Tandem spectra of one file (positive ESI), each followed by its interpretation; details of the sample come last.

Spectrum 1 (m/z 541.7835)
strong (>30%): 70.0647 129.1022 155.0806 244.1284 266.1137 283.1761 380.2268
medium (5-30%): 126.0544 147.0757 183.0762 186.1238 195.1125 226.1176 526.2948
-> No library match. Formula: undetermined. By mass alone: 147.0757 C5H11N2O3+, 70.0647 C4H8N+. Often a marker: 70.0647 (proline immonium); isomers are possible. Observed at 2.8 min.

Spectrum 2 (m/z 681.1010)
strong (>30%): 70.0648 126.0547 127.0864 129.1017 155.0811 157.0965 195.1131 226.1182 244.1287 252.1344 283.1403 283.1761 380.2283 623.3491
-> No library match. Formula: undetermined. By mass alone: 70.0648 C4H8N+. Often a marker: 70.0648 (proline immonium); isomers are possible. Observed at 2.8 min.

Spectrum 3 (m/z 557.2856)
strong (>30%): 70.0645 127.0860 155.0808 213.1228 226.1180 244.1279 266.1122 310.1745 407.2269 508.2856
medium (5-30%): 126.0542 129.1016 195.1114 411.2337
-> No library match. Formula: undetermined. By mass alone: 70.0645 C4H8N+. Often a marker: 70.0645 (proline immonium); isomers are possible. Observed at 2.7 min.

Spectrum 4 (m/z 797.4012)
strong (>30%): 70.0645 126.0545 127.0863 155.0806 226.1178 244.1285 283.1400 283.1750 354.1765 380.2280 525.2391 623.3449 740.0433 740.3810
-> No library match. Formula: undetermined. By mass alone: 70.0645 C4H8N+. Often a marker: 70.0645 (proline immonium); isomers are possible. Observed at 2.8 min.

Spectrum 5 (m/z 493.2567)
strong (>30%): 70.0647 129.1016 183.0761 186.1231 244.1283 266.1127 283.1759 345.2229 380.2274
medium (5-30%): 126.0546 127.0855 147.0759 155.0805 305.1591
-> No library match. Formula: undetermined. By mass alone: 147.0759 C5H11N2O3+, 70.0647 C4H8N+. Often a marker: 70.0647 (proline immonium); isomers are possible. Observed at 2.7 min.

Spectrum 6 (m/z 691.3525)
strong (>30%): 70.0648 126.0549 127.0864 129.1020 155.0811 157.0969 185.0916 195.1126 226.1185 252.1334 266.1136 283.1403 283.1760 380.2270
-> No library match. Formula: undetermined. By mass alone: 70.0648 C4H8N+. Often a marker: 70.0648 (proline immonium); isomers are possible. Observed at 2.8 min.

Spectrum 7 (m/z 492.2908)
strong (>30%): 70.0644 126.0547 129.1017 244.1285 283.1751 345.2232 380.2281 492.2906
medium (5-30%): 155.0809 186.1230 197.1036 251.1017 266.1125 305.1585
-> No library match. Formula: undetermined. By mass alone: 70.0644 C4H8N+. Often a marker: 70.0644 (proline immonium); isomers are possible. Observed at 2.7 min.

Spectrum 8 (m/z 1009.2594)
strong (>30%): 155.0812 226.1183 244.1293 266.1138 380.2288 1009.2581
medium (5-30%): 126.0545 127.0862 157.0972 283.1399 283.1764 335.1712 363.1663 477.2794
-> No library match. Formula: undetermined. Observed at 2.8 min.

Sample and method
Species: Homo sapiens
Instrument: maXis
Preparation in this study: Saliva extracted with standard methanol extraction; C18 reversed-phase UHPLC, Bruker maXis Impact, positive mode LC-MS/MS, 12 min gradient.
Sample: extract: methanol; material: saliva; time: time point 6
Study: SEED - Saliva Metabolomics
Keywords: SEED, Saliva
